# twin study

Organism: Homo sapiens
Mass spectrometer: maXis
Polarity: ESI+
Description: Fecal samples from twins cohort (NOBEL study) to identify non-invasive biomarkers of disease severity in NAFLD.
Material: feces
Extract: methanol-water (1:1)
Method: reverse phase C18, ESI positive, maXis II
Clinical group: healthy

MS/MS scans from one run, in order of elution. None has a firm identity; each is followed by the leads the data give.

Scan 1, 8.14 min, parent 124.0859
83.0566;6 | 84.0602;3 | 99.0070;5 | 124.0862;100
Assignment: Composition C6H10N3+; not identified further. A better scan would help confirm this.

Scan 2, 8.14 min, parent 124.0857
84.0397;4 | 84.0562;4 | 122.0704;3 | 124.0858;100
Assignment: Likely formula C6H9N3 ([M+H]+, ion C6H10N3+).

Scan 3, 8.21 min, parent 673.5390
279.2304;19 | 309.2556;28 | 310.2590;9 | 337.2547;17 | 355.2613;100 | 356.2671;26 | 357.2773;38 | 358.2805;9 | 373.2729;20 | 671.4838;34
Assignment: [M+H]+ of C42H72O6; probably CCCCCCCCC=CCCCCCCCC(=O)OC1CCC2(C)C(C1)CC(O)C1C2CC(O)C2(C)C(C(C)CCC(=O)O)CCC12 or a near isomer. Likely class: Steroids and steroid derivatives. (p = 0.78).
Structure candidates for C42H72O6 [M+H]+, most likely first: 8% CCCCCCCCC=CCCCCCCCC(=O)OC1CCC2(C)C(C1)CC(O)C1C2CC(O)C2(C)C(C(C)CCC(=O)O)CCC12 | 3% CCCCCCC(O)CC=CCCCCCCCC(=O)OC1CCC2(C)C(CCC3C2CC(O)C2(C)C(C(C)CCC(=O)O)CCC32)C1 (in silico) | 89% other
Assigned peaks: 279.2304 C18H31O2+ | 309.2556 C23H33+ | 355.2613 C24H35O2+ | 357.2773 C24H37O2+ | 373.2729 C24H37O3+

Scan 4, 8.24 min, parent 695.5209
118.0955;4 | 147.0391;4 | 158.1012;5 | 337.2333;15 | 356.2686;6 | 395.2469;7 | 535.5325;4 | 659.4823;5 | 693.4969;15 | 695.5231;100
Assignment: Tentative composition C42H72NaO6+. This ion alone may not settle the call.

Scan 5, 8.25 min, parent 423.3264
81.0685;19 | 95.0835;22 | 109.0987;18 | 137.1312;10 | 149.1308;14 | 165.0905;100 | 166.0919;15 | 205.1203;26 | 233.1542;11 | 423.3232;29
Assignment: Composition C29H43O2+; not identified further. A better scan would help confirm this. (p = 0.93).
Structure candidates for C29H42O2 [M+H]+, most likely first: 12% CC(C)=CCCC(C)=CC=CC(C)=CCCC1(C)CCc2c(C)c(O)c(C)c(C)c2O1 | 88% other
Assigned peaks: 137.1312 C10H17+ | 165.0905 C10H13O2+ | 205.1203 C13H17O2+ | 233.1542 C15H21O2+ | 423.3232 C29H43O2+ (precursor)

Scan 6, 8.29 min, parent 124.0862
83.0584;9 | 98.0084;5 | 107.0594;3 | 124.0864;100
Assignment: Composition C6H10N3+; not identified further. A better scan would help confirm this.

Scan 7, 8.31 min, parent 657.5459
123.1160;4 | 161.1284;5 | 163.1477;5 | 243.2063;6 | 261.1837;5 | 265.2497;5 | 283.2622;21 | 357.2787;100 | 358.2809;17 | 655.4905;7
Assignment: Likely formula C42H72O5 ([M+H]+, ion C42H73O5+). (p = 0.90).
Structure candidates for C42H72O5 [M+H]+, most likely first: 30% CCCCCCCCC=CCCCCCCCC(=O)OC1CCC2(C)C(CCC3C2CC(O)C2(C)C(C(C)CCC(=O)O)CCC32)C1 | 7% CCCCCCCCC=CCCCCCCCC(=O)OC1CCC2(C)C(C1)CC(O)C1C2CCC2(C)C(C(C)CCC(=O)O)CCC12 (in silico) | 63% other
Assigned peaks: 123.1160 C9H15+ | 163.1477 C12H19+ | 261.1837 C17H25O2+ | 283.2622 C18H35O2+ | 357.2787 C24H37O2+

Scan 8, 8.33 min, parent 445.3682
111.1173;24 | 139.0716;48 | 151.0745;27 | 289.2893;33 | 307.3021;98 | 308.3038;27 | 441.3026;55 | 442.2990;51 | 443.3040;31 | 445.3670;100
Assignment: Tentative composition C29H49O3+.

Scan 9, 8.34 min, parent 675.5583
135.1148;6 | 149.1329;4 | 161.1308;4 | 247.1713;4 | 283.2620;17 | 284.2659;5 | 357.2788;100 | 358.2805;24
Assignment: Composition C42H75O6+; not identified further. A better scan would help confirm this. (p = 0.91).
Assigned peaks: 149.1329 C11H17+ | 283.2620 C18H35O2+ | 357.2788 C24H37O2+

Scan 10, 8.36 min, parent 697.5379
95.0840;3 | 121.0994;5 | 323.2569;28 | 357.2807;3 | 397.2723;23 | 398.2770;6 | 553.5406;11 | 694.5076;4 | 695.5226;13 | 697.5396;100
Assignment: Tentative composition C42H74NaO6+. This ion alone may not settle the call.

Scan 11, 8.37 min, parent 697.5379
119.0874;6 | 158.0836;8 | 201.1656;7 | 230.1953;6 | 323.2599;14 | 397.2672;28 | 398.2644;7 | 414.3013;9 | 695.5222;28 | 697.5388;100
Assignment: Tentative composition C42H74NaO6+. This ion alone may not settle the call.

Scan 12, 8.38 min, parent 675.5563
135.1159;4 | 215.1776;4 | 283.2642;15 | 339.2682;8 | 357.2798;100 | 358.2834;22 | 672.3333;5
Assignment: Likely formula C42H74O6 ([M+H]+, ion C42H75O6+). (p = 0.86).
Structure candidates for C42H74O6 [M+H]+, most likely first: 8% CCCCCCC(O)CCCCCCCCCCC(=O)OC1CCC2(C)C(CCC3C2CC(O)C2(C)C(C(C)CCC(=O)O)CCC32)C1 (in silico) | 6% CCCCCCC(O)CCCCCCCCCCC(=O)OC1CCC2(C)C(C1)CC(O)C1C2CCC2(C)C(C(C)CCC(=O)O)CCC12 (in silico) | 86% other
Assigned peaks: 135.1159 C10H15+ | 215.1776 C16H23+ | 339.2682 C24H35O+ | 357.2798 C24H37O2+

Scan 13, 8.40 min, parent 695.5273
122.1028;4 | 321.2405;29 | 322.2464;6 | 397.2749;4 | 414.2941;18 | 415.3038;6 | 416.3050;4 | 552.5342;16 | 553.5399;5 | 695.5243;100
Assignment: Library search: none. No formula scored well.

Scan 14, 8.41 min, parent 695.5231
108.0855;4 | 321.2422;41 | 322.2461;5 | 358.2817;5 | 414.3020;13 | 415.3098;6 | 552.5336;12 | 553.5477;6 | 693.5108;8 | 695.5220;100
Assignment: Tentative composition C44H71O6+. This ion alone may not settle the call.

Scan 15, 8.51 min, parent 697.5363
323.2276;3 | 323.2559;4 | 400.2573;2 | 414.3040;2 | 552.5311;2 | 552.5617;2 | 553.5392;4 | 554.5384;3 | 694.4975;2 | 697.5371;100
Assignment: Tentative composition C42H74NaO6+. This ion alone may not settle the call.

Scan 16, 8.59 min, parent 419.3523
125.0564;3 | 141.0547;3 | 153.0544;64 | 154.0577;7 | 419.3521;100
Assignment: Tentative composition C27H47O3+. A better scan would help confirm this. (p = 0.73).
Assigned peaks: 141.0547 C7H9O3+ | 153.0544 C8H9O3+ | 419.3521 C27H47O3+ (precursor)

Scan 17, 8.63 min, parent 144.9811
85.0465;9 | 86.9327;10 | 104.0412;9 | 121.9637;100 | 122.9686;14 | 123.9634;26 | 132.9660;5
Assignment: Reads as inorganic or metal-containing ion. (p = 0.80)

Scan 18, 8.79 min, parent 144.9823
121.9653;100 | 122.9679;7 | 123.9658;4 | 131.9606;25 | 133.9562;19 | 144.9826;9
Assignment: Reads as inorganic or metal-containing ion. (p = 0.80)

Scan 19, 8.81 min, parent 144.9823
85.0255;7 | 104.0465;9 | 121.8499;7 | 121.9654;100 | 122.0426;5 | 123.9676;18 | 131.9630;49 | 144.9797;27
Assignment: Reads as inorganic or metal-containing ion. (p = 0.80)

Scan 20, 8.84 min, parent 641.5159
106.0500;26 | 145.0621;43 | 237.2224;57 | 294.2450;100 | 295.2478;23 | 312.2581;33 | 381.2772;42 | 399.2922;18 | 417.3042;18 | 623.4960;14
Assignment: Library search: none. No formula scored well. Low-mass fragments fit 106.0500 C3H8NO3+.

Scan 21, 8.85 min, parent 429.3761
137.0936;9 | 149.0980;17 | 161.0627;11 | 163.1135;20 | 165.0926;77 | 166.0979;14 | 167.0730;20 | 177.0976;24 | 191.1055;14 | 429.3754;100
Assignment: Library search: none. No formula scored well.

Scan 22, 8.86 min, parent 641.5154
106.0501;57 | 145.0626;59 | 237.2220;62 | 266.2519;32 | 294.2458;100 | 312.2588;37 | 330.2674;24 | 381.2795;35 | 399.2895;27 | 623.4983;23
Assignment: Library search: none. No formula scored well. Low-mass fragments fit 106.0501 C3H8NO3+.

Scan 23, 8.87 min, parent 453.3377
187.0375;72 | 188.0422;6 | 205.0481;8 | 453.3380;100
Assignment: Tentative composition C30H45O3+. A better scan would help confirm this. (p = 0.69).
Assigned peaks: 187.0375 C11H7O3+ | 453.3380 C30H45O3+ (precursor)

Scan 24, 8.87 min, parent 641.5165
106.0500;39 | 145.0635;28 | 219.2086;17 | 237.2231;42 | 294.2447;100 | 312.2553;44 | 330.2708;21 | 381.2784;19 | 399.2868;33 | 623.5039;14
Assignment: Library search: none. No formula scored well. Neutral losses: H2O to 623.5039. Low-mass fragments fit 106.0500 C3H8NO3+.

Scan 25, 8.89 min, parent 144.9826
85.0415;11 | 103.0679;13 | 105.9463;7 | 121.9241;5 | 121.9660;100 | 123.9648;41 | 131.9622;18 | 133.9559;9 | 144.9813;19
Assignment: Tentative composition C5H2N2NaS+. A better scan would help confirm this. Some main peaks are unassigned, so the spectrum may be mixed.

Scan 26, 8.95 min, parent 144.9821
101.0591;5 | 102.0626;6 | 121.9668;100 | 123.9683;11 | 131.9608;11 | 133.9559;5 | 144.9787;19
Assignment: Reads as inorganic or metal-containing ion. (p = 0.80)

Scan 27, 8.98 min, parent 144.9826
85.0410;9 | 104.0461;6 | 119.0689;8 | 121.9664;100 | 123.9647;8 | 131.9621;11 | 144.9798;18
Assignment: Reads as inorganic or metal-containing ion. (p = 0.80)

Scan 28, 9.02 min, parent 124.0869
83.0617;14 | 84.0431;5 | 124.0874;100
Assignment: Composition C6H10N3+; not identified further. A better scan would help confirm this.

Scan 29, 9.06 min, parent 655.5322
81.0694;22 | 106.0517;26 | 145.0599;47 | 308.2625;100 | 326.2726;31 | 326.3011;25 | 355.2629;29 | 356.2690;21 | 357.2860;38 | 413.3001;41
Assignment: Tentative composition C42H71O5+. A better scan would help confirm this. Some main peaks are unassigned, so the spectrum may be mixed.

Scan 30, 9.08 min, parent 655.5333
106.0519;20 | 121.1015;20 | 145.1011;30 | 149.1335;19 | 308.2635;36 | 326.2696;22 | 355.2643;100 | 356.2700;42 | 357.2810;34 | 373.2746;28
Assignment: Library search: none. No formula scored well. Low-mass fragments fit 145.1011 C11H13+, 121.1015 C9H13+.

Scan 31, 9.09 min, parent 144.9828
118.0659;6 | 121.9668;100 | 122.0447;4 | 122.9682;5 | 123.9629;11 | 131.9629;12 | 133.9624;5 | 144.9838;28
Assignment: Reads as inorganic or metal-containing ion. (p = 0.80)

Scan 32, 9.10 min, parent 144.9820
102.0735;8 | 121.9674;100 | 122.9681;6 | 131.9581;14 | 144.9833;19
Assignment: Reads as inorganic or metal-containing ion. (p = 0.80)

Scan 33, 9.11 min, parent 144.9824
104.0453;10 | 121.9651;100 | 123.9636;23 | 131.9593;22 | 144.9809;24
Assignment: Reads as inorganic or metal-containing ion. (p = 0.80)

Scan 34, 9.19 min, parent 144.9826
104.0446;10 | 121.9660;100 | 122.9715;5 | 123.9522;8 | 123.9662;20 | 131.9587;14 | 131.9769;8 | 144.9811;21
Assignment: Reads as inorganic or metal-containing ion. (p = 0.80)
